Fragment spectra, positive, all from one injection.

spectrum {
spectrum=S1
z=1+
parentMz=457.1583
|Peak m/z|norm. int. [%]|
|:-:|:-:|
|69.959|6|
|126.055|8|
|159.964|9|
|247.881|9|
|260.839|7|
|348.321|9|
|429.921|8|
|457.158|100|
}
Composition C21H26N2NaO8+; not identified further. This ion alone may not settle the call. It comes off at 1173 s. Energy setting: 30.

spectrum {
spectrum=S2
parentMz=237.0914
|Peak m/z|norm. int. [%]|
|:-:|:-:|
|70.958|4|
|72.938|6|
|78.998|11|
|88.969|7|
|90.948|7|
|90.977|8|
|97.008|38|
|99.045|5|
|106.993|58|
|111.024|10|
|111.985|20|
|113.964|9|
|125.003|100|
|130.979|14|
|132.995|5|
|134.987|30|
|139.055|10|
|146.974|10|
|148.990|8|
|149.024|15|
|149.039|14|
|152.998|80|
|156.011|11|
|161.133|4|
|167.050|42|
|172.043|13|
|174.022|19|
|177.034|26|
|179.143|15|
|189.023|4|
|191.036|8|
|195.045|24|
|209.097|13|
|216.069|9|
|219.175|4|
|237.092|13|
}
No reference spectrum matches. No formula scored well. Precursor loses CO to 209.097, C3H6 to 195.045. It comes off at 1166 s. Energy setting: 30.

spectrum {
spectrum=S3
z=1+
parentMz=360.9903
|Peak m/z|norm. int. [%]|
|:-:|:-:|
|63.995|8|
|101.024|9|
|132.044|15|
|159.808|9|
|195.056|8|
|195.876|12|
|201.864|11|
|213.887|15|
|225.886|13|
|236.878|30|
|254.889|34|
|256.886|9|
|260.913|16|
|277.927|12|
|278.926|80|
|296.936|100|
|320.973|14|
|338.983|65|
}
Reads as inorganic or metal-containing ion. It comes off at 1174 s. Energy setting: 30.

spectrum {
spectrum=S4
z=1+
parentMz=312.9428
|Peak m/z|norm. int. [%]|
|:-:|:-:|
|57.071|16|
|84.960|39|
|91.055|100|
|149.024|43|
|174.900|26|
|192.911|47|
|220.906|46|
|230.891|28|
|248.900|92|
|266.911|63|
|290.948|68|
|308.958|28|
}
Reads as inorganic or metal-containing ion. It comes off at 1169 s. Energy setting: 30.

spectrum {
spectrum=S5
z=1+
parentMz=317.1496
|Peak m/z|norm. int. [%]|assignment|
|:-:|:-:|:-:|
|84.960|12||
|106.066|100|C7H8N+|
|111.117|15|C8H15+|
|125.097|16|C8H13O+ (loss of C9H8N2O3)|
|132.045|84|C8H6NO+ (loss of C9H15NO3)|
|150.055|62|C8H8NO2+ (loss of C9H13NO2)|
|224.927|29||
|225.103|66|C14H13N2O+ (loss of C3H8O3)|
|226.106|14||
|236.878|16||
|236.928|20||
|252.927|15||
|271.858|25||
|278.976|16||
|294.969|28||
}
Tentative composition C17H21N2O4+. A better scan would help confirm this. It comes off at 1173 s. Energy setting: 30.
Structure candidates for C17H20N2O4 [M+H]+, most likely first: Nc1ccc(Cc2ccc(NC(=O)OCC(O)CO)cc2)cc1 (in silico) (0.13) | something else (0.87)

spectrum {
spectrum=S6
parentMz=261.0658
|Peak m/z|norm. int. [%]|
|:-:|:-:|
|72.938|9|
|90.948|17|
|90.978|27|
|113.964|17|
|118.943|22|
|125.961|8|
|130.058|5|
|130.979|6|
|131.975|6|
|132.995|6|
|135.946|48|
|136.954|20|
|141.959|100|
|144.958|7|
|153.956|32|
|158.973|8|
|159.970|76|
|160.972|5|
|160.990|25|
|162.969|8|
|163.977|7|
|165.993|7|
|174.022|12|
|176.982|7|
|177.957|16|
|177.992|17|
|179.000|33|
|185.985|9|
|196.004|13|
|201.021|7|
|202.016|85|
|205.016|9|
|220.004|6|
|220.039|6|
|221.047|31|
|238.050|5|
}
Reads as iron adduct ion (FeC9H19NO4+). It comes off at 1163 s. Energy setting: 30.

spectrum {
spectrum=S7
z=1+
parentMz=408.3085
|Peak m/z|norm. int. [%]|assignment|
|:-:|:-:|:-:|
|74.078|11||
|81.019|100|CH5O4+|
|90.977|31||
|94.027|45|C3H5NNaO+|
|113.009|18||
|119.028|12||
|136.074|25|C6H11NNaO+|
|149.024|20||
|150.090|19|C7H13NNaO+|
|159.117|12|C12H15+|
|164.104|15|C8H15NNaO+|
|178.121|14|C9H17NNaO+|
|210.958|14||
|250.178|67|C13H25NNaO2+ (loss of C9H18O2)|
|282.840|12||
|336.018|15||
}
C22H43NNaO4+; most likely C22H43NO4 as [M+Na]+. No structure assigned. This ion alone may not settle the call. It comes off at 1175 s. Energy setting: 30.

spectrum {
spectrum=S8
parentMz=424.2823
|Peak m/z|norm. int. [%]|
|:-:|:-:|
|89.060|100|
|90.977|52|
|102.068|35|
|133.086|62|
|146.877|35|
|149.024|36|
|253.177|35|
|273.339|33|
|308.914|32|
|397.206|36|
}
Tentative composition C22H43KNO4+. This ion alone may not settle the call. It comes off at 1175 s. Energy setting: 30.

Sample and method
Source given for the study: Reticulitermes speratus
Mass spectrometer: Q Exactive
This injection: tissue: Primary king midgut content; sex: male; isolate: PKMC_MT552
